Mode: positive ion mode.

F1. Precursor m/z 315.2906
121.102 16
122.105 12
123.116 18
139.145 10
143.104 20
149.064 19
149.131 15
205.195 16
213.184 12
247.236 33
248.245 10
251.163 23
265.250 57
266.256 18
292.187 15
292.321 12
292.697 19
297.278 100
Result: The ion is C19H39O3+. Much of the strong signal is not assigned to this ion. Retention time: 578 s.

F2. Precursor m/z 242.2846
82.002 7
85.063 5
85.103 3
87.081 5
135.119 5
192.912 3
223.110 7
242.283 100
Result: Ion formula probably C16H36N+. Retention time: 578 s.

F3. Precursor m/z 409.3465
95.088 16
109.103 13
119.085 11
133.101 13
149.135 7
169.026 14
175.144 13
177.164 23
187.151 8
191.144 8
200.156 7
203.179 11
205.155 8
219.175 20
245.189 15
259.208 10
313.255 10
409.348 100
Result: Ion formula probably C29H45O+. Retention time: 580 s.

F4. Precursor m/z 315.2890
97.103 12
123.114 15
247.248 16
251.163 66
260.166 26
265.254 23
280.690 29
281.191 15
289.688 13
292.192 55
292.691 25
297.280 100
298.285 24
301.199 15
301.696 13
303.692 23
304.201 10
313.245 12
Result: Ion formula probably C19H39O3+. Much of the strong signal is not assigned to this ion. Retention time: 580 s.

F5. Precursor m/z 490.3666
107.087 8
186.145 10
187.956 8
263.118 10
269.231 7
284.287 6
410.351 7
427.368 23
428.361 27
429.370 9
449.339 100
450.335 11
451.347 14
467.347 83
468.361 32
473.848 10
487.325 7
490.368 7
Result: Low-mass fragments fit 107.087 C8H11+. No confident formula. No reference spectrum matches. Retention time: 580 s.

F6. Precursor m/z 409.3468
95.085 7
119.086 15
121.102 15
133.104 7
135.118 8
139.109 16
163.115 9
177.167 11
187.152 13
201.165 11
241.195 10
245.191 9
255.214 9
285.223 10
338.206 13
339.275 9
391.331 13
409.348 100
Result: Ion formula probably C29H45O+. Retention time: 580 s.

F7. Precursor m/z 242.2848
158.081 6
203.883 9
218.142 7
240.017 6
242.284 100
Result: The ion is C16H36N+. Retention time: 581 s.

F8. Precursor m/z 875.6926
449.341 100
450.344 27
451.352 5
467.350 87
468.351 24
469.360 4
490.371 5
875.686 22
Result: Ion formula probably C58H92NaO4+. Another ion of the same compound would help confirm this. Confidence 0.84. Retention time: 581 s.
Peak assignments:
m/z 875.686 precursor
m/z 451.352 C29H48NaO2+

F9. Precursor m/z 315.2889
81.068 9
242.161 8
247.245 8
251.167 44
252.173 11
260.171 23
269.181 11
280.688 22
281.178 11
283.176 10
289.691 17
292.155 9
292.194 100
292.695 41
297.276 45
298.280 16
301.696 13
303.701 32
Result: Ion formula probably C19H39O3+. This scan alone may not settle the call. Much of the strong signal is not assigned to this ion. Retention time: 581 s.

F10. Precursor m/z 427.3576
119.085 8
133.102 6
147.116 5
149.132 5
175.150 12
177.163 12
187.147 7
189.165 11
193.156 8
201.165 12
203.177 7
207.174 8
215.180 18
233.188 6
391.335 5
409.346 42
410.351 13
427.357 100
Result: Ion C29H47O2+, likely [M+H]+ of C29H46O2; structure open. Confidence 0.79. Retention time: 581 s.
Peak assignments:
m/z 427.357 precursor
m/z 409.346 C29H45O+ (H2O lost)
m/z 391.335 C29H43+ (2 H2O lost)
m/z 215.180 C16H23+
m/z 207.174 C14H23O+
m/z 201.165 C15H21+
m/z 189.165 C14H21+
m/z 187.147 C14H19+
m/z 177.163 C13H21+
m/z 149.132 C11H17+
m/z 147.116 C11H15+
m/z 133.102 C10H13+
m/z 119.085 C9H11+

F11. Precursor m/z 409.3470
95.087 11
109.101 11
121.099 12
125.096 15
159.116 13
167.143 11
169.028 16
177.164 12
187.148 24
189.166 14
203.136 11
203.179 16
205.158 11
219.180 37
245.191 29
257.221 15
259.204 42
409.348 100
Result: Ion formula probably C29H45O+. Retention time: 582 s.

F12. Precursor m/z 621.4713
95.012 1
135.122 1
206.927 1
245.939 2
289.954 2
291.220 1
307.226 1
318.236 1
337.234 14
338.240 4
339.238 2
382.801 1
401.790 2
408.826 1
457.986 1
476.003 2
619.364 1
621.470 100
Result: Ion formula probably C35H66NaO7+. Confidence 0.61. Retention time: 582 s.
Peak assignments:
m/z 621.470 precursor
m/z 337.234 C18H34NaO4+

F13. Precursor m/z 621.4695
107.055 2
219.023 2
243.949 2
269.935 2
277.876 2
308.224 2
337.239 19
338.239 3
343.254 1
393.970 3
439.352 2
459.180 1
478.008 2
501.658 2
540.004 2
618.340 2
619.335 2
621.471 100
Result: Ion formula probably C35H66NaO7+. Retention time: 583 s.

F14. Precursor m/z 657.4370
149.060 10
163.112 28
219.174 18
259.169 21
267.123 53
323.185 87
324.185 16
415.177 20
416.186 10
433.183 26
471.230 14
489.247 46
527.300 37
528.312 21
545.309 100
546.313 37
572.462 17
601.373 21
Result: [M+H]+ of C39H60O8; a weak lead is CC(C)(C)c1cc(CCC(=O)OCC(CO)(CO)COC(=O)CCc2cc(C(C)(C)C)c(O)c(C(C)(C)C)c2)cc(C(C)(C)C)c1O or something close to it. Confidence 0.52. Retention time: 585 s.
Possible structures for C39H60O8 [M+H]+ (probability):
CC(C)(C)c1cc(CCC(=O)OCC(CO)(CO)COC(=O)CCc2cc(C(C)(C)C)c(O)c(C(C)(C)C)c2)cc(C(C)(C)C)c1O 35%
CC(C)(C)c1cc(CCC(=O)OCC(C)(COC(=O)CCc2cc(C(C)(C)C)c(O)c(C(C)(C)C)c2)C(O)O)cc(C(C)(C)C)c1O 4%
not listed 61%
Peak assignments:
m/z 601.373 C35H53O8+ (C4H8 lost)
m/z 545.309 C31H45O8+ (C8H16 lost)
m/z 527.300 C31H43O7+ (C8H18O lost)
m/z 489.247 C27H37O8+ (C12H24 lost)
m/z 433.183 C23H29O8+
m/z 415.177 C23H27O7+
m/z 323.185 C18H27O5+
m/z 267.123 C14H19O5+
m/z 259.169 C17H23O2+
m/z 219.174 C15H23O+
m/z 163.112 C11H15O+
m/z 149.060 C9H9O2+

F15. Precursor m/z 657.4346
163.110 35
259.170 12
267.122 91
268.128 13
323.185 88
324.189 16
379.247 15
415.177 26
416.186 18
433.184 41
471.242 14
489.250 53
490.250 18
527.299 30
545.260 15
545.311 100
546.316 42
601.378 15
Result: [M+H]+ of C39H60O8; a weak lead is CC(C)(C)c1cc(CCC(=O)OCC(CO)(CO)COC(=O)CCc2cc(C(C)(C)C)c(O)c(C(C)(C)C)c2)cc(C(C)(C)C)c1O or something close to it. Confidence 0.52. Retention time: 586 s.
Possible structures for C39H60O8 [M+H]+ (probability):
CC(C)(C)c1cc(CCC(=O)OCC(CO)(CO)COC(=O)CCc2cc(C(C)(C)C)c(O)c(C(C)(C)C)c2)cc(C(C)(C)C)c1O 34%
CC(C)(C)c1cc(CCC(=O)OCC(C)(COC(=O)CCc2cc(C(C)(C)C)c(O)c(C(C)(C)C)c2)C(O)O)cc(C(C)(C)C)c1O 4%
not listed 62%
Peak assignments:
m/z 601.378 C35H53O8+ (C4H8 lost)
m/z 545.311 C31H45O8+ (C8H16 lost)
m/z 527.299 C31H43O7+ (C8H18O lost)
m/z 489.250 C27H37O8+ (C12H24 lost)
m/z 471.242 C27H35O7+ (C12H26O lost)
m/z 433.184 C23H29O8+
m/z 415.177 C23H27O7+
m/z 379.247 C22H35O5+
m/z 323.185 C18H27O5+
m/z 267.122 C14H19O5+
m/z 259.170 C17H23O2+

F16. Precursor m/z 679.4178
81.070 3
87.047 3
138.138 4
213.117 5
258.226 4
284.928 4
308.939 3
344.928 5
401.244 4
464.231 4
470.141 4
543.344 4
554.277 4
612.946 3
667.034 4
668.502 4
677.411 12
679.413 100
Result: The ion is C39H60NaO8+. Another ion of the same compound would help confirm this. Retention time: 586 s.

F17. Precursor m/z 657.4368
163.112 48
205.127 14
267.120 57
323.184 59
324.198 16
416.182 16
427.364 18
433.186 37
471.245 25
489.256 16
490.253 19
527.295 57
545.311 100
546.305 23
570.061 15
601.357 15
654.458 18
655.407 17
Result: The ion is C39H61O8+. This scan alone may not settle the call. Retention time: 587 s.

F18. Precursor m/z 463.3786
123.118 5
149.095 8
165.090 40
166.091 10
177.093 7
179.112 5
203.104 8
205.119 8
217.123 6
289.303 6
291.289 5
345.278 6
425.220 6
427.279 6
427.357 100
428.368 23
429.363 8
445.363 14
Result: Ion formula probably C29H51O4+. Another ion of the same compound would help confirm this. Confidence 0.84. Retention time: 589 s.
Peak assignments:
m/z 427.357 C29H47O2+ (2 H2O lost)
m/z 345.278 C23H37O2+ (C6H14O2 lost)
m/z 217.123 C14H17O2+

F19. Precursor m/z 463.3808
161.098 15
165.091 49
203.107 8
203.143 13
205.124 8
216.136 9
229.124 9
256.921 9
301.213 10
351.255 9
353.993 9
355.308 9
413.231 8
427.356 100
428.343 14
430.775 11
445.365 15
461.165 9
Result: Ion formula probably C29H51O4+. Confidence 0.60. Retention time: 590 s.
Possible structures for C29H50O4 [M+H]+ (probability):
Alpha-Tocospiro A, CC(=O)C1(O)C(C)=C(C)C(=O)C12CCC(C)(CCCC(C)CCCC(C)CCCC(C)C)O2 14%
CC(C)C(C)C(C)CC(C)(O)C1=CCC2C3CC(O)C4(O)CC(O)CCC4(C)C3CCC12C 5%
CC1=C(C)C(=O)C2(CCC(C)(CCCC(C)CCCC(C)CCCC(C)C)O2)C(C)(O)C1=O 3%
not listed 78%
Peak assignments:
m/z 445.365 C29H49O3+ (H2O lost)
m/z 427.356 C29H47O2+ (2 H2O lost)
m/z 351.255 C21H35O4+ (C8H16 lost)
m/z 229.124 C15H17O2+
m/z 205.124 C13H17O2+
m/z 203.143 C14H19O+
m/z 203.107 C13H15O2+
m/z 165.091 C10H13O2+

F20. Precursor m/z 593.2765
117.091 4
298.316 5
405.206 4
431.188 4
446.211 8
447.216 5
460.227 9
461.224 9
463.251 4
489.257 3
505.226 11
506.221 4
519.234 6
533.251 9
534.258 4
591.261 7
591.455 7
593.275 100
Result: Ion formula probably C35H37N4O5+. Confidence 0.60. Retention time: 591 s.
Peak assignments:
m/z 593.275 precursor
m/z 533.251 C33H33N4O3+ (C2H4O2 lost)
m/z 505.226 C31H29N4O3+ (C4H8O2 lost)
m/z 489.257 C33H33N2O2+ (C2H4N2O3 lost)
m/z 461.224 C31H29N2O2+ (C4H8N2O3 lost)
m/z 117.091 C6H13O2+

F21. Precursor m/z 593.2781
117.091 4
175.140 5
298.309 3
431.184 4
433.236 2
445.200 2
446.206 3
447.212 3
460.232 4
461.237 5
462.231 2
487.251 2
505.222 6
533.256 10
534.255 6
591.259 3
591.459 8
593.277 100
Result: Ion formula probably C35H37N4O5+. This scan alone may not settle the call. Confidence 0.77. Retention time: 591 s.
Peak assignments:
m/z 593.277 precursor
m/z 533.256 C33H33N4O3+ (C2H4O2 lost)
m/z 505.222 C31H29N4O3+ (C4H8O2 lost)
m/z 461.237 C30H29N4O+ (C5H8O4 lost)
m/z 446.206 C26H28N3O4+ (C9H9NO lost)
m/z 117.091 C6H13O2+

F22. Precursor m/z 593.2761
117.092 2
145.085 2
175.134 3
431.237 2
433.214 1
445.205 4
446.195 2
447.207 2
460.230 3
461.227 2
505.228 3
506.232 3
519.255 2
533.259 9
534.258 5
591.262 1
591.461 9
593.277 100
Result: Ion formula probably C35H37N4O5+. This scan alone may not settle the call. Confidence 0.82. Retention time: 592 s.
Peak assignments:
m/z 593.277 precursor
m/z 533.259 C33H33N4O3+ (C2H4O2 lost)
m/z 506.232 C33H32NO4+ (C2H5N3O lost)
m/z 505.228 C31H29N4O3+ (C4H8O2 lost)
m/z 461.227 C31H29N2O2+ (C4H8N2O3 lost)
m/z 460.230 C32H30NO2+ (C3H7N3O3 lost)
m/z 446.195 C27H28NO5+ (C8H9N3 lost)
m/z 175.134 C9H19O3+
m/z 117.092 C6H13O2+

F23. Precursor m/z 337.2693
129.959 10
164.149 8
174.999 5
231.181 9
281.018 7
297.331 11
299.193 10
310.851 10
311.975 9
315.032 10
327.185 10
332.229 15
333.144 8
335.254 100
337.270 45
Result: Ion formula probably C19H38NaO3+. Another ion of the same compound would help confirm this. Retention time: 594 s.

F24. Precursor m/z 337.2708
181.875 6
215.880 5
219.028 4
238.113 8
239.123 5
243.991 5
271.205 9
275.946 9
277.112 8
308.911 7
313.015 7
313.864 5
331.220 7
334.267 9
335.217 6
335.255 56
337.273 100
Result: Ion formula probably C21H37O3+. This scan alone may not settle the call. Retention time: 596 s.

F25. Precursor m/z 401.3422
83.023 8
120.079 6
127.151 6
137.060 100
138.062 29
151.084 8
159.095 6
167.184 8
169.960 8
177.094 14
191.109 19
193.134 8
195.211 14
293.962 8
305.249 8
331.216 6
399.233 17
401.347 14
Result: Ion formula probably C27H45O2+. Confidence 0.87. Retention time: 598 s.
Possible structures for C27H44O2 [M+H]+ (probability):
2,8-dimethyl-2-(4,8,12-trimethyltridecyl)chromen-6-ol, Cc1cc(O)cc2c1OC(C)(CCCC(C)CCCC(C)CCCC(C)C)C=C2 14%
CC(=CCCC(C)CCCC1(C)CCc2cc(O)cc(C)c2O1)CCCC(C)C 7%
CC(=CCCC1(C)CCc2cc(O)cc(C)c2O1)CCCC(C)CCCC(C)C 7%
CC(C)=CCCC(C)CCCC(C)CCCC1(C)CCc2cc(O)cc(C)c2O1 6%
not listed 66%
Peak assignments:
m/z 305.249 C20H33O2+ (C7H12 lost)
m/z 195.211 C14H27+
m/z 137.060 C8H9O2+

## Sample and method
Sample origin: Mus musculus
MS platform: Bruker impact HD (Q-TOF)
Preparation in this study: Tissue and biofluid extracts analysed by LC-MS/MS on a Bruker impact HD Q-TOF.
This injection: time: embryonic day 17.5; treatment: poly(I:C) (maternal immune stimulation)
Project: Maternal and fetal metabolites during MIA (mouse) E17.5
